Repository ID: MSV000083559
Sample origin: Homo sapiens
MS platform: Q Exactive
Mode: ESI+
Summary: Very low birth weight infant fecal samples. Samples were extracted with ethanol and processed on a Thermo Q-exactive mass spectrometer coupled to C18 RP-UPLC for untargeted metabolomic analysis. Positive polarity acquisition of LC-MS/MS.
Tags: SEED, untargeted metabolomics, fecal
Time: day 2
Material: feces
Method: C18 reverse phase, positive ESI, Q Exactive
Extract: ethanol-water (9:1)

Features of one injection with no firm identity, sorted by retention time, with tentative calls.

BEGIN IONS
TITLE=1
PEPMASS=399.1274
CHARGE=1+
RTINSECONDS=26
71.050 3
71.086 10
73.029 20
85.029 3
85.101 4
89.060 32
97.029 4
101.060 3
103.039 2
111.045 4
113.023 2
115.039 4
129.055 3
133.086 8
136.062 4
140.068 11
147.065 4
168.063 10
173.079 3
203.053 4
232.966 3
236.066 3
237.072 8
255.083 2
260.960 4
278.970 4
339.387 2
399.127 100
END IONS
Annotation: Ion formula probably C16H24NaO10+. (p = 0.51).
Assigned peaks: 399.127 = C16H24NaO10+ precursor; 255.083 = C10H16NaO6+; 237.072 = C10H14NaO5+; 203.053 = C6H12NaO6+; 173.079 = C6H14NaO4+; 147.065 = C6H11O4+; 133.086 = C6H13O3+; 129.055 = C6H9O3+; 115.039 = C5H7O3+; 113.023 = C5H5O3+; 111.045 = C6H7O2+; 103.039 = C4H7O3+; 101.060 = C5H9O2+; 97.029 = C5H5O2+; 89.060 = C4H9O2+; 85.101 = C6H13+; 85.029 = C4H5O2+; 73.029 = C3H5O2+; 71.086 = C5H11+; 71.050 = C4H7O+

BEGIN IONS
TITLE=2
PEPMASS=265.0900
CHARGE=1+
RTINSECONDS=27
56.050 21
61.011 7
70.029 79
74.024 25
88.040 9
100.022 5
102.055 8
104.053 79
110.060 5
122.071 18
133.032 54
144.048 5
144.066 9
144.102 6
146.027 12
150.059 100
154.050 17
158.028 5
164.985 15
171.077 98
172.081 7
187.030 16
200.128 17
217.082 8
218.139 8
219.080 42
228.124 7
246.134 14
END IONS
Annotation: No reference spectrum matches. Formula: undetermined. Fragments with one fitting formula: 144.066 C6H10NO3+, 102.055 C4H8NO2+, 88.040 C3H6NO2+, 74.024 C2H4NO2+, 70.029 C3H4NO+, 56.050 C3H6N+.

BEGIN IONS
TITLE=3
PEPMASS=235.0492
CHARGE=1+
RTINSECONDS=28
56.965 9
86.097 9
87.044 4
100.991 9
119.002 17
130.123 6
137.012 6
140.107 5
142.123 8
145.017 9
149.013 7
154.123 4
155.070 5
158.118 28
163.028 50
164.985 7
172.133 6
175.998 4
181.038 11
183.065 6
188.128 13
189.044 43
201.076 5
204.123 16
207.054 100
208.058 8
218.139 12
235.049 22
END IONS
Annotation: Likely metal adduct ion. (p = 0.90)
